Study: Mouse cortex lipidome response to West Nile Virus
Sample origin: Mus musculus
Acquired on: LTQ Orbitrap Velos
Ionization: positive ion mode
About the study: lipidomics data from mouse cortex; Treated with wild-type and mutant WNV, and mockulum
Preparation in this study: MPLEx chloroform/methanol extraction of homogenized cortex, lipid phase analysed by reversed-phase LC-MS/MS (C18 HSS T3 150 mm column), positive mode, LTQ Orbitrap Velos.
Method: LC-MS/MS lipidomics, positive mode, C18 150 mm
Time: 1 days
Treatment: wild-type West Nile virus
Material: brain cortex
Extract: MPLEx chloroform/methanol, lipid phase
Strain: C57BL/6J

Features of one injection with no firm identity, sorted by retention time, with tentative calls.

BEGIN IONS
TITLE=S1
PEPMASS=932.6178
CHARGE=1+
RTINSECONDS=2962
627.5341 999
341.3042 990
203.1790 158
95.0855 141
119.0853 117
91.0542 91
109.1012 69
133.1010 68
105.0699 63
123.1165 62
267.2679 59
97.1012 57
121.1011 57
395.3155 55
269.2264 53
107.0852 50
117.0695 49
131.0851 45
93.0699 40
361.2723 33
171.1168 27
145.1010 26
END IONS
Low-mass fragments fit 133.1010 C10H13+, 123.1165 C9H15+, 121.1011 C9H13+, 119.0853 C9H11+, 109.1012 C8H13+, 107.0852 C8H11+, 105.0699 C8H9+, 97.1012 C7H13+, 95.0855 C7H11+, 91.0542 C7H7+.

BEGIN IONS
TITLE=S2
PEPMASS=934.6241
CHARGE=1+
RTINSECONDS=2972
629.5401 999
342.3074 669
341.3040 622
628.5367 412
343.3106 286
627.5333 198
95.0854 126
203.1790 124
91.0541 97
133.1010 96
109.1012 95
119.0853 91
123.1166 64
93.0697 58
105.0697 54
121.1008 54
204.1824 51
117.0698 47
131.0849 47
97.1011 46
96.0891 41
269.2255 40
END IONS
Low-mass fragments fit 133.1010 C10H13+, 123.1166 C9H15+, 121.1008 C9H13+, 119.0853 C9H11+, 109.1012 C8H13+, 105.0697 C8H9+, 95.0854 C7H11+, 93.0697 C7H9+, 91.0541 C7H7+.

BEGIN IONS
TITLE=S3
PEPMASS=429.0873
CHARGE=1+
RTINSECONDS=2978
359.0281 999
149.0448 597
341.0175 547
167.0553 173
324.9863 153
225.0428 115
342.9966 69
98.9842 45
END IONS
Likely siloxane background ion. Confidence 0.95.

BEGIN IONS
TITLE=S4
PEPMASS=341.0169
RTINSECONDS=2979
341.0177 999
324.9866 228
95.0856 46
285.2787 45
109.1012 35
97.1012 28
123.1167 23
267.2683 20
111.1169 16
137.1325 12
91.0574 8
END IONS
Candidate ion formulas, none certain: C10H15O9P2+, score 0.29. Low-mass fragments fit 137.1325 C10H17+, 123.1167 C9H15+, 111.1169 C8H15+, 109.1012 C8H13+, 97.1012 C7H13+, 95.0856 C7H11+.

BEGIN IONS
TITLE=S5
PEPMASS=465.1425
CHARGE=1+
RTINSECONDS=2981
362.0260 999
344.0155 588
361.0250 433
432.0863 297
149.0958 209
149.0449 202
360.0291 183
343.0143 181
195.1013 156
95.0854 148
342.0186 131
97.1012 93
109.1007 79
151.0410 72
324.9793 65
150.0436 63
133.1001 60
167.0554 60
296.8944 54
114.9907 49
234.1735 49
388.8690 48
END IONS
Low-mass fragments fit 149.0958 C10H13O+, 109.1007 C8H13+, 97.1012 C7H13+, 95.0854 C7H11+.

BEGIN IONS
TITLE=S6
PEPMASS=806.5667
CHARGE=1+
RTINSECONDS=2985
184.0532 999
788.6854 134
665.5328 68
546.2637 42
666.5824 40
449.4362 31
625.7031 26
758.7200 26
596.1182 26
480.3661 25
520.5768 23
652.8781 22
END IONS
Tentative composition C46H81NO8P+.

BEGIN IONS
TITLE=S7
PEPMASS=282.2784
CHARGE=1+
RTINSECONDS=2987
282.2789 999 C18H36NO+ precursor
247.2417 369 C18H31+
265.2523 319 C18H33O+
97.1011 169 C7H13+
135.1167 133 C10H15+
114.0912 126 C6H12NO+
149.1324 117 C11H17+
111.1168 114 C8H15+
95.0855 105 C7H11+
128.1068 97 C7H14NO+
121.1011 87 C9H13+
109.1011 83 C8H13+
163.1479 81
100.0756 76 C5H10NO+
142.1224 63 C8H16NO+
177.1635 59
111.0804 56 C7H11O+
123.1167 55 C9H15+
125.0959 54 C8H13O+
139.1115 51 C9H15O+
156.1381 51 C9H18NO+
170.1536 46 C10H20NO+
END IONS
A weak lead: FA 18:1 amide, C18H35NO, [M+H]+. Confidence 0.53.

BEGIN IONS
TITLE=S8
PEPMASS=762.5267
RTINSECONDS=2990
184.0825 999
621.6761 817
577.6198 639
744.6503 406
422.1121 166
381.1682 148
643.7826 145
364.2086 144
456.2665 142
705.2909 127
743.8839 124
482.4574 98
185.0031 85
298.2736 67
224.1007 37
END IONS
Composition C40H77NO10P+; not identified further. This scan alone may not settle the call.

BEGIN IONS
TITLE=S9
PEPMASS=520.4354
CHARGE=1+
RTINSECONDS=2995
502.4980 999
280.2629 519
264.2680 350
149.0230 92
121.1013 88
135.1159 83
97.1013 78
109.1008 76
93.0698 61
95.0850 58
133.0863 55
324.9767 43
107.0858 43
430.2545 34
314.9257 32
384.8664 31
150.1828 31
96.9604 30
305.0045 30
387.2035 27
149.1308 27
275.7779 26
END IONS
Low-mass fragments fit 133.0863 C6H13O3+, 121.1013 C9H13+, 109.1008 C8H13+, 97.1013 C7H13+, 95.0850 C7H11+, 93.0698 C7H9+.

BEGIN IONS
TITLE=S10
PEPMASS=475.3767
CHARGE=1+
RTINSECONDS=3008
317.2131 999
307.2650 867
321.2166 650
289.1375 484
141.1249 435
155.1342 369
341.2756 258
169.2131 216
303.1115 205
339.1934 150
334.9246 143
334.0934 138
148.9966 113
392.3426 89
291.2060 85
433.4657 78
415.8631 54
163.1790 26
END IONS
Composition C30H51O4+; not identified further. This scan alone may not settle the call.

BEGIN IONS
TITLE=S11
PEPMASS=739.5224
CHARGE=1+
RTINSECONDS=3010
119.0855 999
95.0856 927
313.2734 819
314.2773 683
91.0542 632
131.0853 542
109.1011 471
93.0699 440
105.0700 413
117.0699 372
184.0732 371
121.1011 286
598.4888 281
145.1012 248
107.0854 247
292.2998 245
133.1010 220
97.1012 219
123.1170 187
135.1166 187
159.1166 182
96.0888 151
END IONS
Candidate ion formulas, none certain: C44H71N2O7+, score 0.08. Low-mass fragments fit 159.1166 C12H15+, 145.1012 C11H13+, 135.1166 C10H15+, 133.1010 C10H13+, 131.0853 C10H11+, 123.1170 C9H15+, 121.1011 C9H13+, 119.0855 C9H11+, 117.0699 C9H9+, 109.1011 C8H13+, 107.0854 C8H11+, 105.0700 C8H9+, 97.1012 C7H13+, 95.0856 C7H11+, 93.0699 C7H9+, 91.0542 C7H7+. Commonly read as 91.0542 (benzyl or tropylium), though other structures fit.

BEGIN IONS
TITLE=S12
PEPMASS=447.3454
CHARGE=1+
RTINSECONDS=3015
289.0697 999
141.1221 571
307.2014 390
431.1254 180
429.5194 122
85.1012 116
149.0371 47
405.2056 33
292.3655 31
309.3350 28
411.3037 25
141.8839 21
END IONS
Tentative composition C28H47O4+. This scan alone may not settle the call. Much of the strong signal is not assigned to this ion.

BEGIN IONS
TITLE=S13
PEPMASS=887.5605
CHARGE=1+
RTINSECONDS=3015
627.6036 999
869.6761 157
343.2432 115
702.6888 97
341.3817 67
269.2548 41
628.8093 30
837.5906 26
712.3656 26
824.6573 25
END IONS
Tentative composition C47H84O13P+. This scan alone may not settle the call.

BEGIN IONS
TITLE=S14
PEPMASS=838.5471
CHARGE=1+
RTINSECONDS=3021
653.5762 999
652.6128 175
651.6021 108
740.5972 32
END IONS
Tentative composition C46H79NO10P+. What was isolated is the M+2 isotope of that ion. Confidence 0.68.

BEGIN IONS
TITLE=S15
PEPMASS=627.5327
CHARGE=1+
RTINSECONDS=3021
341.3043 999 C21H41O3+
95.0855 637 C7H11+
119.0854 418 C9H11+
109.1011 354 C8H13+
91.0542 335 C7H7+
105.0699 288 C8H9+
133.1010 286 C10H13+
627.5341 252 C41H71O4+ precursor
203.1789 227 C15H23+
93.0699 226 C7H9+
97.1011 195 C7H13+
123.1166 159 C9H15+
107.0855 156 C8H11+
121.1009 155 C9H13+
131.0852 139 C10H11+
147.1166 137 C11H15+
117.0698 114 C9H9+
395.3150 102 C24H43O4+
111.1168 84 C8H15+
171.1166 82 C13H15+
145.1009 81 C11H13+
97.0646 79 C6H9O+
END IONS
Tentative composition C41H71O4+.
